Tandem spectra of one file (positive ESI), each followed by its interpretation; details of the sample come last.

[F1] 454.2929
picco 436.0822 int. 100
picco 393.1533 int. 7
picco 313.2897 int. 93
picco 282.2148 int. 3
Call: Ion formula probably C21H45NO7P+. This scan alone may not settle the call. Much of the strong signal is not assigned to this ion. Eluted at 43.0 min. Collision energy 35.

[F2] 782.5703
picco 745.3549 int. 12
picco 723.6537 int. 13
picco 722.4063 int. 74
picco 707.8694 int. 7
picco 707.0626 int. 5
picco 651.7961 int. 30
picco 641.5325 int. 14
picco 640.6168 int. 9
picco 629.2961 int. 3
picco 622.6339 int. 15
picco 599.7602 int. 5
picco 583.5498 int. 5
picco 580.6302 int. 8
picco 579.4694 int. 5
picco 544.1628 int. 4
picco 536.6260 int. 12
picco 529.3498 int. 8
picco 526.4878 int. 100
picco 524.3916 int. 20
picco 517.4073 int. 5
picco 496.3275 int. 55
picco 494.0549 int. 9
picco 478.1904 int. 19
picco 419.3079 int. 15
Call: Ion formula probably C44H81NO8P+. Eluted at 43.0 min. Collision energy 35.

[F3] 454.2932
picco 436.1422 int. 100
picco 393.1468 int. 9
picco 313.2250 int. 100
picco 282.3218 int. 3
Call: Tentatively the lipid LPE 16:0 (C21H44NO7P, [M+H]+). This scan alone may not settle the call. Eluted at 43.0 min. Collision energy 35.

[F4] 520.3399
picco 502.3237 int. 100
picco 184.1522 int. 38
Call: Ion formula probably C26H51NO7P+. This scan alone may not settle the call. Eluted at 43.1 min. Collision energy 35.

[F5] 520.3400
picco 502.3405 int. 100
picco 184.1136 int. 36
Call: Ion formula probably C26H51NO7P+. This scan alone may not settle the call. Much of the strong signal is not assigned to this ion. Eluted at 43.1 min. Collision energy 35.

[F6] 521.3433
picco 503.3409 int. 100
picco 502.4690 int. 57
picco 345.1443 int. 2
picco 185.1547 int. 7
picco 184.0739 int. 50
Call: Tentatively the lipid LPC 18:2 (C26H51NO7P, [M]+). What was isolated is the M+1 isotope of that ion. Eluted at 43.1 min. Collision energy 35.

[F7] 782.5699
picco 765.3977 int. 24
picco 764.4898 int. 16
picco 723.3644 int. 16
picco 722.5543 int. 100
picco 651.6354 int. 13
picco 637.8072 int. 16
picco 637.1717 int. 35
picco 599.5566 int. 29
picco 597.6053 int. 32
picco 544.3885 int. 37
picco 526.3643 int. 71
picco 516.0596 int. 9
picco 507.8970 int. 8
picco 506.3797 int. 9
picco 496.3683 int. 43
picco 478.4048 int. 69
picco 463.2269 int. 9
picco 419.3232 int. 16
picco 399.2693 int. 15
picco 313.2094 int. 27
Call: Fragments: 526.3643 C29H53NO5P+, 478.4048 C26H57NO4P+. Ion formula probably C44H81NO8P+. Eluted at 43.2 min. Collision energy 35.

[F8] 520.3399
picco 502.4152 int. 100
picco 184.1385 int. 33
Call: Ion formula probably C26H51NO7P+. This scan alone may not settle the call. Much of the strong signal is not assigned to this ion. Eluted at 43.2 min. Collision energy 35.

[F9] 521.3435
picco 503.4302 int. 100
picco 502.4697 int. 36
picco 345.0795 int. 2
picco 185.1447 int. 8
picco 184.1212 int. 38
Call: Ion formula probably C26H51NO7P+. What was isolated is the M+1 isotope of that ion. Eluted at 43.2 min. Collision energy 35.

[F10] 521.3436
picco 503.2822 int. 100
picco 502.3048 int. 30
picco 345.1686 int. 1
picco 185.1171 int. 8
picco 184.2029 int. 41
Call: Ion formula probably C26H51NO7P+. What was isolated is the M+1 isotope of that ion. Eluted at 43.2 min. Collision energy 35.

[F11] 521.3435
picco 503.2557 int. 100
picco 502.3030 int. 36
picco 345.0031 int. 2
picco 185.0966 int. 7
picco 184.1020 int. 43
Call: Ion formula probably C26H51NO7P+. What was isolated is the M+1 isotope of that ion. Eluted at 43.2 min. Collision energy 35.

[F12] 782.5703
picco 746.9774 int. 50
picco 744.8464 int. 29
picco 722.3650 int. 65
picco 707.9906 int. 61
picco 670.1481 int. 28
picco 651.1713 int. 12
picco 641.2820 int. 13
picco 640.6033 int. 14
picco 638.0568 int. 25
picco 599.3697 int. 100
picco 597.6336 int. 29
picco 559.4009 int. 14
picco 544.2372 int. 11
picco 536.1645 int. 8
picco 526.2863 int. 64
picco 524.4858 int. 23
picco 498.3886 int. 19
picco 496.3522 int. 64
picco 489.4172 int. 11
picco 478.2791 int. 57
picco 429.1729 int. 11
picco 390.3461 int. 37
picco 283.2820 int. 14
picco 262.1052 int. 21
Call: Main product ions: 599.3697 C32H56O8P+, 597.6336 C43H81+. Ion formula probably C44H81NO8P+. Eluted at 43.3 min. Collision energy 35.

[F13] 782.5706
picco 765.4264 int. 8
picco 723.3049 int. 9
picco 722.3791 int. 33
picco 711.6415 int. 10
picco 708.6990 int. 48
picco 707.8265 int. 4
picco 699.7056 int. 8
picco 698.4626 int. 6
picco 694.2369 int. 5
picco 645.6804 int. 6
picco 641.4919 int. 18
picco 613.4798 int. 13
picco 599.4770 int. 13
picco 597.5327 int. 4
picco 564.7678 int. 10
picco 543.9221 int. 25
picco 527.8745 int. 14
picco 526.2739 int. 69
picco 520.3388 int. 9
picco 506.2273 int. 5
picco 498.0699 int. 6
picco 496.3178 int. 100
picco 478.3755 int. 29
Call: Fragment formulas: 641.4919 C37H70O6P+, 520.3388 C26H51NO7P+, 496.3178 C27H47NO5P+. Tentatively the lipid PC 36:4 (C44H80NO8P, [M+H]+). Eluted at 43.3 min. Collision energy 35.

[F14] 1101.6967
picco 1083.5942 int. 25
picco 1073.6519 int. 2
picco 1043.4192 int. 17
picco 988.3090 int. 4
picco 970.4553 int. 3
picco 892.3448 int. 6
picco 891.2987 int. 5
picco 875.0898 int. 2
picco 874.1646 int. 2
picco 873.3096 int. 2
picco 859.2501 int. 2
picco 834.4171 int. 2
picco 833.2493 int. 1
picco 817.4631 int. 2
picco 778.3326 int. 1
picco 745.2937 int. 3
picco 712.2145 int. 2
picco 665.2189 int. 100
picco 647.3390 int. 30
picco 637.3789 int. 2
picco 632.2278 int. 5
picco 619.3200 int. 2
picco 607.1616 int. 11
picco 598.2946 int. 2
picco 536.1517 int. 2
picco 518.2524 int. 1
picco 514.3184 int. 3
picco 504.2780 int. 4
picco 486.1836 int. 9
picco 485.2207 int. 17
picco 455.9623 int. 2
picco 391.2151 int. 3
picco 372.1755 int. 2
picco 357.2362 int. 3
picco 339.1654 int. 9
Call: Assigned ions: 665.2189 C31H33N6O11+, 607.1616 C29H27N4O11+. Tentatively Aureobasidin A, CCC(C)C1NC(=O)C2CCCN2C(=O)C(Cc2ccccc2)N(C)C(=O)C(Cc2ccccc2)NC(=O)C(C(C)C)N(C)C(=O)C(C(C)CC)OC(=O)C(C(C)(C)O)N(C)C(=O)C(CC(C)C)NC(=O)C(C(C)C)N(C)C1=O or a related isomer (C60H92N8O11, [M+H]+). Eluted at 43.3 min. Collision energy 35.
Candidates for C60H92N8O11 [M+H]+, with the chance of each: Aureobasidin A, CCC(C)C1NC(=O)C2CCCN2C(=O)C(Cc2ccccc2)N(C)C(=O)C(Cc2ccccc2)NC(=O)C(C(C)C)N(C)C(=O)C(C(C)CC)OC(=O)C(C(C)(C)O)N(C)C(=O)C(CC(C)C)NC(=O)C(C(C)C)N(C)C1=O: 0.56; not listed: 0.44

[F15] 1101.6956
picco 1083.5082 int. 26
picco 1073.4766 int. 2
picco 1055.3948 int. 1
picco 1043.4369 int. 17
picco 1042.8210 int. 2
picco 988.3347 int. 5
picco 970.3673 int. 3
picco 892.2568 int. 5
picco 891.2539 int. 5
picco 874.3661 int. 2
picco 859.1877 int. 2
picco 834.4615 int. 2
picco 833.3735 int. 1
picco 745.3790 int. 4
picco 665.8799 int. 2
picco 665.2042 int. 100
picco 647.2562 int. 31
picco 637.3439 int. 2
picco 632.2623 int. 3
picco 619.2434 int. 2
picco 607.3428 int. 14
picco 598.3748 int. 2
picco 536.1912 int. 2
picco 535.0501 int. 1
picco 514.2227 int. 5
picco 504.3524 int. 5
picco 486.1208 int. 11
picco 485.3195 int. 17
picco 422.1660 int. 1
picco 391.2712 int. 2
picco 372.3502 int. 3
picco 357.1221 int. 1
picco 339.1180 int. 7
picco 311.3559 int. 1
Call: Tentatively Aureobasidin A, CCC(C)C1NC(=O)C2CCCN2C(=O)C(Cc2ccccc2)N(C)C(=O)C(Cc2ccccc2)NC(=O)C(C(C)C)N(C)C(=O)C(C(C)CC)OC(=O)C(C(C)(C)O)N(C)C(=O)C(CC(C)C)NC(=O)C(C(C)C)N(C)C1=O or a related isomer (C60H92N8O11, [M+H]+). Eluted at 43.4 min. Collision energy 35.
Candidates for C60H92N8O11 [M+H]+, with the chance of each: Aureobasidin A, CCC(C)C1NC(=O)C2CCCN2C(=O)C(Cc2ccccc2)N(C)C(=O)C(Cc2ccccc2)NC(=O)C(C(C)C)N(C)C(=O)C(C(C)CC)OC(=O)C(C(C)(C)O)N(C)C(=O)C(CC(C)C)NC(=O)C(C(C)C)N(C)C1=O: 0.56; not listed: 0.44

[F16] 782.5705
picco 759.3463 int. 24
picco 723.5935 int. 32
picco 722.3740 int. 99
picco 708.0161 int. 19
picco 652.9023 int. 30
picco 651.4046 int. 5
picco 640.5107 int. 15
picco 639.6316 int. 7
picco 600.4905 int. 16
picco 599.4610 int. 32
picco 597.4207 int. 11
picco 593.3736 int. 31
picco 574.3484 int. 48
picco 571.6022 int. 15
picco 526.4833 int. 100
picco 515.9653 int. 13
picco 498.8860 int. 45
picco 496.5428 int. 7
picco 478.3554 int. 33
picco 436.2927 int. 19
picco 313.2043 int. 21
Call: Peaks explained: 599.4610 C31H68O8P+, 574.3484 C29H53NO8P+, 526.4833 C32H64NO4+, 496.5428 C33H70NO+, 478.3554 C28H48NO5+. Tentatively the lipid PC 36:4 (C44H80NO8P, [M+H]+). Eluted at 43.4 min. Collision energy 35.

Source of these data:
Study organism: Spinacia oleracea
Mass spectrometer: LTQ-FT (Thermo Fisher Scientific)
This injection: treatment: UV cut film; organism: Spinacia oleracea; cultivar: Wasesaradaakari
